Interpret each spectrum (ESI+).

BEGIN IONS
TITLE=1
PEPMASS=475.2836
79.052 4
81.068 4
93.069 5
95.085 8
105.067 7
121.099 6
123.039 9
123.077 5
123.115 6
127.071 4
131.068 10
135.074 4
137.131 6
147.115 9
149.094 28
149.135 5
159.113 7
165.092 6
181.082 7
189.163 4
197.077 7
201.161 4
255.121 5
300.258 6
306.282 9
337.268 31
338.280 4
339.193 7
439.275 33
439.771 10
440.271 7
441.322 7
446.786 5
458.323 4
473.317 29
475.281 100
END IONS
Fragments with one fitting formula: 95.085 C7H11+. No formula scored well. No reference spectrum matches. Observed at 6.2 min.

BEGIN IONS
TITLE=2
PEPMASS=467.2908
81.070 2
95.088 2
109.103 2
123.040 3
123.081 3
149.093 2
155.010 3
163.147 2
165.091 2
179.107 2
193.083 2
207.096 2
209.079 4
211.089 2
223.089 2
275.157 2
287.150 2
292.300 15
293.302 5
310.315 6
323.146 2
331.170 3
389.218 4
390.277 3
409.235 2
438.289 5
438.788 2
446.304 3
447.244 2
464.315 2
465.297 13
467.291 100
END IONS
Fragments with one fitting formula: 163.147 C12H19+, 123.081 C8H11O+, 81.070 C6H9+. No formula scored well. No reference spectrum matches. Observed at 6.8 min.

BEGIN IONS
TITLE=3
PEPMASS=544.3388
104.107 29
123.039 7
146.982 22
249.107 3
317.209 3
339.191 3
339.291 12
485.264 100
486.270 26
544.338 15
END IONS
Tentatively the lipid LPC 18:1 (C26H52NO7P, [M+Na]+). Confidence 0.58. Observed at 6.8 min.
Peaks:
104.107: C5H14NO+
146.982: C2H5NaO4P+
485.264: C23H43NaO7P+ (C3H9N lost)
544.338: precursor

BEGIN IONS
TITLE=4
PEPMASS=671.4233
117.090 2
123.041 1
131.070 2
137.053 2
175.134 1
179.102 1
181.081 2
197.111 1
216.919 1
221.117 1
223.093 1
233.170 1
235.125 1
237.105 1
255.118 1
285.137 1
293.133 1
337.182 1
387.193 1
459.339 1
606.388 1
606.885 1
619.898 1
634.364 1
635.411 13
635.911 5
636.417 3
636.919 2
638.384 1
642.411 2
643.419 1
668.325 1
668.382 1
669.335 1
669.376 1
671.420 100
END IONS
Ion formula probably C38H59N2O8+. Observed at 7.5 min.

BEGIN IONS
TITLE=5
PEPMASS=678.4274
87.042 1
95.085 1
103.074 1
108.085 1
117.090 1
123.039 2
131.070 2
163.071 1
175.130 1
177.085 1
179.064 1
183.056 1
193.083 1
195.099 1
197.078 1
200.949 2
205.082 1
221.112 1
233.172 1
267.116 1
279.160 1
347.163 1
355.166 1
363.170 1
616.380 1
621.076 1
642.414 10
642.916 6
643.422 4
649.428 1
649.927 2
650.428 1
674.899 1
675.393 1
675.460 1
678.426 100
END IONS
Mass differences fit CO to 650.428. Fragments with one fitting formula: 95.085 C7H11+, 87.042 C4H7O2+. No formula scored well. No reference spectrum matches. Observed at 7.8 min.

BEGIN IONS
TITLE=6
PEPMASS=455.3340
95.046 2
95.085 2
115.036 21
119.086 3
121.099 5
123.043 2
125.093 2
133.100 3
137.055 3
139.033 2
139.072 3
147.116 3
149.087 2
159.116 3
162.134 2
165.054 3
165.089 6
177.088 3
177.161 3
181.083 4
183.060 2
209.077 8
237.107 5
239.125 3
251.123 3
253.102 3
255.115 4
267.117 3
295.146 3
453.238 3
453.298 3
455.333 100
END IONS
Ion formula probably C24H48NaO6+. A better scan would help confirm this. Confidence 0.77. Observed at 7.3 min.
Peaks:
95.046: C4H8NaO+
95.085: C7H11+
115.036: C3H8NaO3+
123.043: C7H7O2+
125.093: C6H14NaO+
133.100: C10H13+
137.055: C6H10NaO2+
139.072: C6H12NaO2+
147.116: C11H15+
159.116: C12H15+
181.083: C8H14NaO3+
183.060: C7H12NaO4+
455.333: precursor

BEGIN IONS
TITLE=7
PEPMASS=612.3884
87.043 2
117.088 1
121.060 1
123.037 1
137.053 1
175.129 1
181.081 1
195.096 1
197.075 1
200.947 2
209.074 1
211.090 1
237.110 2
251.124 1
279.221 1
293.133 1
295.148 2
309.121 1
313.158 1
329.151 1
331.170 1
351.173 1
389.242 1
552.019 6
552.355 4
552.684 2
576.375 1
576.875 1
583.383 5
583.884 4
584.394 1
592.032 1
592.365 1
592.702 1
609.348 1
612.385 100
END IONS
Mass differences fit CO to 584.394. Fragments with one fitting formula: 87.043 C4H7O2+. No formula scored well. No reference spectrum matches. Observed at 7.9 min.

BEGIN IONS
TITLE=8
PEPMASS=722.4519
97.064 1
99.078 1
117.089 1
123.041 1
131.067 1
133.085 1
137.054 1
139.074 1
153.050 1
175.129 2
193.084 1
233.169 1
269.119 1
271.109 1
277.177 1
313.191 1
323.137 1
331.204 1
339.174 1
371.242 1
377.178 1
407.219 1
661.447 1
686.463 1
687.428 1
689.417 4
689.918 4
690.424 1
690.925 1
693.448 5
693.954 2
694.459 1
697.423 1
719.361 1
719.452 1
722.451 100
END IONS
Mass differences fit CO to 694.459, CH4O to 690.424. No formula scored well. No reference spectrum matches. Observed at 7.8 min.

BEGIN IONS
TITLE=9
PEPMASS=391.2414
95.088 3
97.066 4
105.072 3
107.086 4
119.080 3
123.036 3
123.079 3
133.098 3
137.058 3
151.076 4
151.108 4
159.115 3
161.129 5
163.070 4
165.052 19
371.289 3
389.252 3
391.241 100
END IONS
Ion C21H36NaO5+, likely [M+Na]+ of C21H36O5; structure open. A better scan would help confirm this. Confidence 0.74. Observed at 6.3 min.
Peaks:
107.086: C8H11+
137.058: C8H9O2+
151.076: C9H11O2+
151.108: C8H16NaO+
165.052: C7H10NaO3+
391.241: precursor
Candidates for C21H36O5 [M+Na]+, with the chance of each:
Beta-Cortol, CC12CCC(O)CC1CCC1C2C(O)CC2(C)C1CCC2(O)C(O)CO (12%)
COC(=O)C=C(C)CCC1(O)C(C)CCC2C(C)(C)C(O)C(O)CC21C (4%)
other (84%)

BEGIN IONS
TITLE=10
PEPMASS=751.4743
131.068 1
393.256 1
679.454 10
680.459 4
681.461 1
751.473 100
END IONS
Ion formula probably C36H72NaO14+. This ion alone may not settle the call. Confidence 0.77. Observed at 6.2 min.

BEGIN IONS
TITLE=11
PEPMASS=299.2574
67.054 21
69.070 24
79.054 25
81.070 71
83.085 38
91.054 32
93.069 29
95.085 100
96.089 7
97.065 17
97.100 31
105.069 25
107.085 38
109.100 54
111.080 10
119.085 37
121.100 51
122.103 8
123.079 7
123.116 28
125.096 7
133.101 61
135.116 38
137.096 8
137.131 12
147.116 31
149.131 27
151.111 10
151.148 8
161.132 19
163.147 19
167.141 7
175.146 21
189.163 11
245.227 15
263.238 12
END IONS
Tentatively the lipid FA 16:1;O ethyl ester (C18H34O3, [M+H]+). Confidence 0.56. Observed at 6.7 min.
Peaks:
67.054: C5H7+
69.070: C5H9+
79.054: C6H7+
81.070: C6H9+
83.085: C6H11+
91.054: C7H7+
93.069: C7H9+
95.085: C7H11+
97.065: C6H9O+
97.100: C7H13+
105.069: C8H9+
107.085: C8H11+
109.100: C8H13+
111.080: C7H11O+
119.085: C9H11+
121.100: C9H13+
123.079: C8H11O+
123.116: C9H15+
125.096: C8H13O+
133.101: C10H13+
135.116: C10H15+
137.096: C9H13O+
137.131: C10H17+
147.116: C11H15+
149.131: C11H17+
151.111: C10H15O+
151.148: C11H19+
161.132: C12H17+
163.147: C12H19+
167.141: C11H19O+

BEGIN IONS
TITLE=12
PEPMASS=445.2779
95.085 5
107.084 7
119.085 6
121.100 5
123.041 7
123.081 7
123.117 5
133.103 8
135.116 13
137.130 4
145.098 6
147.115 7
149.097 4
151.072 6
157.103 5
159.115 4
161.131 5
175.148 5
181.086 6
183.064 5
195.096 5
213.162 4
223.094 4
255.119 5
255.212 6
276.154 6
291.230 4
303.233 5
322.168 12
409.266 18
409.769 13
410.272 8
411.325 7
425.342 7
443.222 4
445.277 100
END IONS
Fragments with one fitting formula: 135.116 C10H15+, 123.117 C9H15+, 123.081 C8H11O+, 119.085 C9H11+, 95.085 C7H11+. No formula scored well. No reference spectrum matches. Observed at 6.8 min.

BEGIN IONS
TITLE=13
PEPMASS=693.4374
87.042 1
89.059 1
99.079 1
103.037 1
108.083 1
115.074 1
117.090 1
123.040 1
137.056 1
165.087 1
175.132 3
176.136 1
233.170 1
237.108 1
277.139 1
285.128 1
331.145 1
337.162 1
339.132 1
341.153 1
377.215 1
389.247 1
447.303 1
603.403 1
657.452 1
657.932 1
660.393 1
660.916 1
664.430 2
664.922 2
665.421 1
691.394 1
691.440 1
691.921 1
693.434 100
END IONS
Fragments with one fitting formula: 89.059 C4H9O2+, 87.042 C4H7O2+. No formula scored well. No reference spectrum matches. Observed at 7.6 min.

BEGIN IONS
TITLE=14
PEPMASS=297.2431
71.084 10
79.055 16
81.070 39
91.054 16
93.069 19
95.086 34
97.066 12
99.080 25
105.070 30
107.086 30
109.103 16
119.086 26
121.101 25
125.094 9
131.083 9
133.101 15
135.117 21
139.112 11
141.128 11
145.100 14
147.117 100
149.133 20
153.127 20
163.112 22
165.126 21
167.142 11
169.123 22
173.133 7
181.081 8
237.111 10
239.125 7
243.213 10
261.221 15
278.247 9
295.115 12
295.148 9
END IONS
Ion formula probably C18H33O3+. A better scan would help confirm this. Confidence 0.78. Observed at 7.0 min.
Peaks:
71.084: C5H11+
79.055: C6H7+
81.070: C6H9+
91.054: C7H7+
93.069: C7H9+
95.086: C7H11+
99.080: C6H11O+
105.070: C8H9+
119.086: C9H11+
121.101: C9H13+
125.094: C8H13O+
131.083: C10H11+
133.101: C10H13+
135.117: C10H15+
139.112: C9H15O+
141.128: C9H17O+
145.100: C11H13+
147.117: C11H15+
153.127: C10H17O+
163.112: C11H15O+
165.126: C11H17O+
167.142: C11H19O+
261.221: C18H29O+ (2 H2O lost)

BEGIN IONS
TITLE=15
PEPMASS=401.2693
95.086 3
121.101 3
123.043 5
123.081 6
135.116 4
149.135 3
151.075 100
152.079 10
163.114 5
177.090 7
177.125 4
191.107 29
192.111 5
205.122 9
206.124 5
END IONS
[M+H]+ of C25H36O4; best candidate, uncertain: 11'-carboxy-gamma-tocotrienol, CC(=CCCC1(C)CCc2cc(O)c(C)c(C)c2O1)CCC=C(C)CCC(=O)O. Confidence 0.55. Observed at 7.0 min.
Peaks:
123.043: C7H7O2+
123.081: C8H11O+
151.075: C9H11O2+
177.090: C11H13O2+
205.122: C13H17O2+
Candidates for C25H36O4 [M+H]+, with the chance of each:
11'-carboxy-gamma-tocotrienol, CC(=CCCC1(C)CCc2cc(O)c(C)c(C)c2O1)CCC=C(C)CCC(=O)O (55%)
other (45%)

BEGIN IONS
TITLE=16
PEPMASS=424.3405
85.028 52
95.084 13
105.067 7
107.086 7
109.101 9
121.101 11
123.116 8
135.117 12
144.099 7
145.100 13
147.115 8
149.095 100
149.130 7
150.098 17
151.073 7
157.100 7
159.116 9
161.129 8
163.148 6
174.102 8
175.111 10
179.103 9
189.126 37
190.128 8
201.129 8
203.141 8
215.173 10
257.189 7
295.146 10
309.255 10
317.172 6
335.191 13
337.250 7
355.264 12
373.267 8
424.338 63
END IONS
Probably CAR 18:2, C25H46NO4, as [M]+. A better scan would help confirm this. Confidence 0.84. Observed at 6.6 min.
Peaks:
85.028: C4H5O2+
95.084: C7H11+
107.086: C8H11+
109.101: C8H13+
121.101: C9H13+
123.116: C9H15+
135.117: C10H15+
145.100: C11H13+
147.115: C11H15+
149.095: C10H13O+
149.130: C11H17+
157.100: C12H13+
159.116: C12H15+
163.148: C12H19+
175.111: C12H15O+
189.126: C13H17O+
203.141: C14H19O+
309.255: C23H33+
424.338: precursor

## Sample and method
Organism or sample type: Mus musculus
MS platform: maXis
Preparation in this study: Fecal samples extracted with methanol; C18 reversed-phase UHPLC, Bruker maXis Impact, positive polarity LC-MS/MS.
Sample: extract: methanol; method: C18 RP-UHPLC, positive mode, maXis Impact; material: feces
Dataset: SEED Mouse Fecal
Accession: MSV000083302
